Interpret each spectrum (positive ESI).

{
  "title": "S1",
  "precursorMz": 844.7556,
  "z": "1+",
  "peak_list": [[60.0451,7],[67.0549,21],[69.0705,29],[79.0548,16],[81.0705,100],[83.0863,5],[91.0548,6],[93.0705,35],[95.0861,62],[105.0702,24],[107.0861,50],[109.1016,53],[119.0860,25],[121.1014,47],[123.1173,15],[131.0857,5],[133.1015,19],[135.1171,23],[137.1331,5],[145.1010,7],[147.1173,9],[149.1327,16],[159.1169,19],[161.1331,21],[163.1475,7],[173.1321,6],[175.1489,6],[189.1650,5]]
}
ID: Fragments with one fitting formula: 173.1321 C13H17+, 161.1331 C12H17+, 159.1169 C12H15+, 149.1327 C11H17+, 147.1173 C11H15+, 145.1010 C11H13+, 137.1331 C10H17+, 135.1171 C10H15+, 133.1015 C10H13+, 131.0857 C10H11+, 123.1173 C9H15+, 119.0860 C9H11+, 109.1016 C8H13+, 107.0861 C8H11+, 105.0702 C8H9+, 95.0861 C7H11+, 93.0705 C7H9+, 91.0548 C7H7+, 81.0705 C6H9+, 79.0548 C6H7+, 69.0705 C5H9+. Formula: undetermined. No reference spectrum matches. Eluted at 8.6 min.

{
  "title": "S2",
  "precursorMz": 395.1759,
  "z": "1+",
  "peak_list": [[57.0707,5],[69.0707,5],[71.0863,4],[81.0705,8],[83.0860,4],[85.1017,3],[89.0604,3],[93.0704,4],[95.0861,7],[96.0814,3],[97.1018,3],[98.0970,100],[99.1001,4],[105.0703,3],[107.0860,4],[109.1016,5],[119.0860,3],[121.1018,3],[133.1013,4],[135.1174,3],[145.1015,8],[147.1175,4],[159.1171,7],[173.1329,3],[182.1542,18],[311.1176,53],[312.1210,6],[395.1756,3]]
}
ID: Fragments with one fitting formula: 159.1171 C12H15+, 145.1015 C11H13+, 98.0970 C6H12N+, 95.0861 C7H11+, 81.0705 C6H9+. Formula: undetermined. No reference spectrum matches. Eluted at 8.6 min.

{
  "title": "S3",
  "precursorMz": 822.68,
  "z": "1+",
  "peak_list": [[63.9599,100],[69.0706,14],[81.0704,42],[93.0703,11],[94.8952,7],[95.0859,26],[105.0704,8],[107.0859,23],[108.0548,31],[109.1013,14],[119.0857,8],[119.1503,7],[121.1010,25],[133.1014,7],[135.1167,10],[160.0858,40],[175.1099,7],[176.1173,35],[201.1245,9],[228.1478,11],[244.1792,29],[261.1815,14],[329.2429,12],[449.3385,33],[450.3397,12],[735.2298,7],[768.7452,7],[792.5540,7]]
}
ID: Fragments with one fitting formula: 135.1167 C10H15+, 133.1014 C10H13+, 119.0857 C9H11+, 109.1013 C8H13+, 107.0859 C8H11+, 105.0704 C8H9+, 95.0859 C7H11+, 93.0703 C7H9+, 81.0704 C6H9+. Formula: undetermined. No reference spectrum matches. Eluted at 8.6 min.

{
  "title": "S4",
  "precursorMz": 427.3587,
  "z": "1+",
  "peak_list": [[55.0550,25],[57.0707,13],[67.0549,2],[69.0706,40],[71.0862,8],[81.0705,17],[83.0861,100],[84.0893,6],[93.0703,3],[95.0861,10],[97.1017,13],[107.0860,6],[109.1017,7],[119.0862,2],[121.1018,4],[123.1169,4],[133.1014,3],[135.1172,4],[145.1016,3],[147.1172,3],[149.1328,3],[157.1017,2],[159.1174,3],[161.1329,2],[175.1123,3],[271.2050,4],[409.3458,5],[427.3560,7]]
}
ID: Fragments with one fitting formula: 109.1017 C8H13+, 107.0860 C8H11+, 97.1017 C7H13+, 95.0861 C7H11+, 83.0861 C6H11+, 81.0705 C6H9+, 71.0862 C5H11+. Formula: undetermined. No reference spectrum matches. Eluted at 8.6 min.

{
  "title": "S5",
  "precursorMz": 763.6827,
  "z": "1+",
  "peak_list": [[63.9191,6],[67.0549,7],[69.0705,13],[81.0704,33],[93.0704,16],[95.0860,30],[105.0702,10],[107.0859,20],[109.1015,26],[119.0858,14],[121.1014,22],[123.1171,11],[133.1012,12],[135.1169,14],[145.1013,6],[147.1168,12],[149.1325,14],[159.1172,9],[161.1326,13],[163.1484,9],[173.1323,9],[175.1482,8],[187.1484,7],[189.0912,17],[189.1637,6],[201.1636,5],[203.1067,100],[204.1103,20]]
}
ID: Fragments with one fitting formula: 173.1323 C13H17+, 163.1484 C12H19+, 161.1326 C12H17+, 159.1172 C12H15+, 149.1325 C11H17+, 147.1168 C11H15+, 145.1013 C11H13+, 135.1169 C10H15+, 133.1012 C10H13+, 123.1171 C9H15+, 119.0858 C9H11+, 109.1015 C8H13+, 107.0859 C8H11+, 105.0702 C8H9+, 95.0860 C7H11+, 93.0704 C7H9+, 81.0704 C6H9+, 69.0705 C5H9+, 67.0549 C5H7+. Formula: undetermined. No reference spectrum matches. Eluted at 8.6 min.

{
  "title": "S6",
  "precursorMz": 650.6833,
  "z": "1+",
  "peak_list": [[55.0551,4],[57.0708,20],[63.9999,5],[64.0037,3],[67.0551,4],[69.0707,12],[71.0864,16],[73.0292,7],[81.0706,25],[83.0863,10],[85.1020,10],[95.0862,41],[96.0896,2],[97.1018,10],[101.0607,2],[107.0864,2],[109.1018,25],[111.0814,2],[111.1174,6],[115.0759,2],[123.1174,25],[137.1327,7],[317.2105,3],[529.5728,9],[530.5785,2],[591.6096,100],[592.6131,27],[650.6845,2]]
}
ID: Fragments with one fitting formula: 137.1327 C10H17+, 123.1174 C9H15+, 111.1174 C8H15+, 109.1018 C8H13+, 97.1018 C7H13+, 95.0862 C7H11+. Formula: undetermined. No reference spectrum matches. Eluted at 8.6 min.

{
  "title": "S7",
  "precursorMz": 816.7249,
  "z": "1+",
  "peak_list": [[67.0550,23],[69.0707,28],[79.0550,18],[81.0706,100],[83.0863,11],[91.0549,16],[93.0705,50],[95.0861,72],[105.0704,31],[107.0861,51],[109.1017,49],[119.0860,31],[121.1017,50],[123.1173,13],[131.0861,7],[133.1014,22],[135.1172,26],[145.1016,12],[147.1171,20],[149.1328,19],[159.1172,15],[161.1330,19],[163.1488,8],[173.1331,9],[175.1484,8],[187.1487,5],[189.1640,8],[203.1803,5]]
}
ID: Fragments with one fitting formula: 173.1331 C13H17+, 163.1488 C12H19+, 161.1330 C12H17+, 159.1172 C12H15+, 149.1328 C11H17+, 147.1171 C11H15+, 145.1016 C11H13+, 135.1172 C10H15+, 133.1014 C10H13+, 131.0861 C10H11+, 123.1173 C9H15+, 119.0860 C9H11+, 109.1017 C8H13+, 107.0861 C8H11+, 105.0704 C8H9+, 95.0861 C7H11+, 93.0705 C7H9+, 91.0549 C7H7+. Possible markers: 91.0549 (benzyl or tropylium). Formula: undetermined. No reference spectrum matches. Eluted at 8.6 min.

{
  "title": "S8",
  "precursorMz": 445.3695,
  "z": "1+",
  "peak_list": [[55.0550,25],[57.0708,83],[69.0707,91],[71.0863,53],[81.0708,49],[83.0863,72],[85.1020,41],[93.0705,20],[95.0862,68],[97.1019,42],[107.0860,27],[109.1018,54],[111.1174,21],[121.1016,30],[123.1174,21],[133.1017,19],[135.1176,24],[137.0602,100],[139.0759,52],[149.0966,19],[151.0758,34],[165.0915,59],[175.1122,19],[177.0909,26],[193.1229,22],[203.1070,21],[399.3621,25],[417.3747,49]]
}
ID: Fragments with one fitting formula: 165.0915 C10H13O2+, 151.0758 C9H11O2+, 149.0966 C10H13O+, 139.0759 C8H11O2+, 137.0602 C8H9O2+, 135.1176 C10H15+, 133.1017 C10H13+, 123.1174 C9H15+, 111.1174 C8H15+, 109.1018 C8H13+, 107.0860 C8H11+, 97.1019 C7H13+, 95.0862 C7H11+, 93.0705 C7H9+. Formula: undetermined. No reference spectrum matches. Eluted at 8.6 min.

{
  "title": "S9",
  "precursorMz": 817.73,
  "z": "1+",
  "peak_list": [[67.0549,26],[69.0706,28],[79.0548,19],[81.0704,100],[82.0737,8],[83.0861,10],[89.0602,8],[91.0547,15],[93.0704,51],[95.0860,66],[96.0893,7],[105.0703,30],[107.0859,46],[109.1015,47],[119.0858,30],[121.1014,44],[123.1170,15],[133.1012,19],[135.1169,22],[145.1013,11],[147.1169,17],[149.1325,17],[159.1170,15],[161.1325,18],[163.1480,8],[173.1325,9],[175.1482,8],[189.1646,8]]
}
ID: Fragments with one fitting formula: 173.1325 C13H17+, 163.1480 C12H19+, 161.1325 C12H17+, 159.1170 C12H15+, 149.1325 C11H17+, 147.1169 C11H15+, 145.1013 C11H13+, 135.1169 C10H15+, 133.1012 C10H13+, 123.1170 C9H15+, 119.0858 C9H11+, 109.1015 C8H13+, 107.0859 C8H11+, 105.0703 C8H9+, 95.0860 C7H11+, 93.0704 C7H9+, 91.0547 C7H7+, 89.0602 C4H9O2+, 83.0861 C6H11+, 81.0704 C6H9+, 79.0548 C6H7+, 69.0706 C5H9+, 67.0549 C5H7+. Formula: undetermined. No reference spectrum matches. Eluted at 8.6 min.

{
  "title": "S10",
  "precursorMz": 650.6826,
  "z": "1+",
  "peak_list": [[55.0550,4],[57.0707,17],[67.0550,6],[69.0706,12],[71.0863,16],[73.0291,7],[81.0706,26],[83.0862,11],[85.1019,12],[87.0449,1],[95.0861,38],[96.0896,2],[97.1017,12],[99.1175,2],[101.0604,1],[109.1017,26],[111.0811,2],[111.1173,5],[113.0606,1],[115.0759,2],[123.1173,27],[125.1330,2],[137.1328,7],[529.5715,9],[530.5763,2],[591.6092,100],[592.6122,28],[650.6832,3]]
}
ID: Fragments with one fitting formula: 137.1328 C10H17+, 123.1173 C9H15+, 111.1173 C8H15+, 109.1017 C8H13+, 97.1017 C7H13+, 95.0861 C7H11+, 85.1019 C6H13+, 83.0862 C6H11+, 81.0706 C6H9+. Formula: undetermined. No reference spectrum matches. Eluted at 8.6 min.

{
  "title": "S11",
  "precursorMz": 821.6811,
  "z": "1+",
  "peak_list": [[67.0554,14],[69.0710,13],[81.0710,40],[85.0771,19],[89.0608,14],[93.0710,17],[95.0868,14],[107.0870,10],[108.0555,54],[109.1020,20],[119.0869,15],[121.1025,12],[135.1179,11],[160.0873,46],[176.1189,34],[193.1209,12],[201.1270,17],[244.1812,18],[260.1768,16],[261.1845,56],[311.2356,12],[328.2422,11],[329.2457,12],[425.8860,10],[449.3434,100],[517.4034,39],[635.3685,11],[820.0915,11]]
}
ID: Fragments with one fitting formula: 160.0873 C9H10N3+, 108.0555 C5H6N3+. Formula: undetermined. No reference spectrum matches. Eluted at 8.7 min.

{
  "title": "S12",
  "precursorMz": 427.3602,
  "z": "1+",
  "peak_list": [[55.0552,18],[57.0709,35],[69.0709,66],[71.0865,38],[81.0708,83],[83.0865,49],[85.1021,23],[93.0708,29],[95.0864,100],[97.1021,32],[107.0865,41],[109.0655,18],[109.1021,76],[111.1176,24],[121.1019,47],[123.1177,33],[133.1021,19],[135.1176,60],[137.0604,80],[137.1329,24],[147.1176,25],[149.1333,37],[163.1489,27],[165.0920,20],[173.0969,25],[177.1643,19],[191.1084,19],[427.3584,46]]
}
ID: Fragments with one fitting formula: 163.1489 C12H19+, 137.1329 C10H17+, 137.0604 C8H9O2+, 109.0655 C7H9O+. Formula: undetermined. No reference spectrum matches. Eluted at 8.7 min.

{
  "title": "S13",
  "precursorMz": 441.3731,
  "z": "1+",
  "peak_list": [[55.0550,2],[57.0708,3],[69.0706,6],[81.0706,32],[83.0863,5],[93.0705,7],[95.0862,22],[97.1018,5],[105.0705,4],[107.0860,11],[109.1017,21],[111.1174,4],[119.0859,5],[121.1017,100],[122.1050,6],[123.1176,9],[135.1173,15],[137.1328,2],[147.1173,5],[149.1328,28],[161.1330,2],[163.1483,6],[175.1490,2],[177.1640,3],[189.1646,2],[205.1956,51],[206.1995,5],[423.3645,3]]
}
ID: Fragments with one fitting formula: 163.1483 C12H19+, 149.1328 C11H17+, 135.1173 C10H15+, 119.0859 C9H11+, 109.1017 C8H13+, 107.0860 C8H11+, 97.1018 C7H13+, 95.0862 C7H11+, 93.0705 C7H9+. Formula: undetermined. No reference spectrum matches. Eluted at 8.6 min.

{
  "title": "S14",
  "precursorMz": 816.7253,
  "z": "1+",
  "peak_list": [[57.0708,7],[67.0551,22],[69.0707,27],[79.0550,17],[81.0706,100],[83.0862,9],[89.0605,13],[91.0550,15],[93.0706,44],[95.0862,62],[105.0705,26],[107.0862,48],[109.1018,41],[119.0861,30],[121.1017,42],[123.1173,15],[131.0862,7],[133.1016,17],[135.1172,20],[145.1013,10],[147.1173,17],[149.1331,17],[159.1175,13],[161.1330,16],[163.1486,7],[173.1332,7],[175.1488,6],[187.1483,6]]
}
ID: Fragments with one fitting formula: 173.1332 C13H17+, 163.1486 C12H19+, 161.1330 C12H17+, 159.1175 C12H15+, 149.1331 C11H17+, 147.1173 C11H15+, 145.1013 C11H13+, 135.1172 C10H15+, 133.1016 C10H13+, 131.0862 C10H11+, 123.1173 C9H15+, 119.0861 C9H11+, 109.1018 C8H13+, 107.0862 C8H11+, 105.0705 C8H9+, 95.0862 C7H11+, 93.0706 C7H9+, 83.0862 C6H11+. Formula: undetermined. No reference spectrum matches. Eluted at 8.6 min.

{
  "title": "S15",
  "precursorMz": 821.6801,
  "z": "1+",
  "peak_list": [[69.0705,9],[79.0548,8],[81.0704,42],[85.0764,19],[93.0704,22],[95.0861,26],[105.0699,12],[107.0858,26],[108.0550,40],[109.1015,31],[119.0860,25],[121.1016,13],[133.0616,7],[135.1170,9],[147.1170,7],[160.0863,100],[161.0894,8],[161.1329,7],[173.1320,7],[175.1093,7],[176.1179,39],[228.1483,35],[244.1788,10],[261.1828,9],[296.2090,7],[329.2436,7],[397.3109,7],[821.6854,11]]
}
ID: Fragments with one fitting formula: 161.1329 C12H17+, 147.1170 C11H15+, 135.1170 C10H15+, 119.0860 C9H11+, 109.1015 C8H13+, 107.0858 C8H11+, 105.0699 C8H9+, 95.0861 C7H11+, 93.0704 C7H9+, 85.0764 C4H9N2+, 81.0704 C6H9+, 79.0548 C6H7+, 69.0705 C5H9+. Formula: undetermined. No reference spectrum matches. Eluted at 8.6 min.

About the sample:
Species: Euphorbiaceae
Acquired on: Q-Exactive Plus
Study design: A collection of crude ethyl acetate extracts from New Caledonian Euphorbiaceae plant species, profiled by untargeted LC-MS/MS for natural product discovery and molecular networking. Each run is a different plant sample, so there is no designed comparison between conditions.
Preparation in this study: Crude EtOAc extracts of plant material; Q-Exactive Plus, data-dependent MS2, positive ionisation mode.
This injection: material: plant crude extract; method: Q-Exactive Plus, ddMS2, positive mode; setting: New Caledonia; extract: ethyl acetate
Dataset: New Caledonian Euphorbiaceae part1
Tags: euphorbiaceae, new-caledonia
